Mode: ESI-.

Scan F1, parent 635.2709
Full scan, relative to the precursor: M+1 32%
strong (>30%): 116.9284 455.2071 [C26H31O7-]
medium (5-30%): 59.0139 [C2H3O2-] 61.9884 167.1077 [C10H15O2-] 205.0873 [C12H13O3-] 456.2129 529.2432 [C29H37O9-]
weak (<5%): 102.8893 174.2052 193.0863 [C11H13O3-] 200.0370 437.1958 [C26H29O6-] 575.2504 [C30H39O11-]
What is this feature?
Best ion formula, uncertain: C32H43O13-. RT = 679 s Energy setting: 30.

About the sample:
MS platform: Thermo Scientific Q Exactive Plus
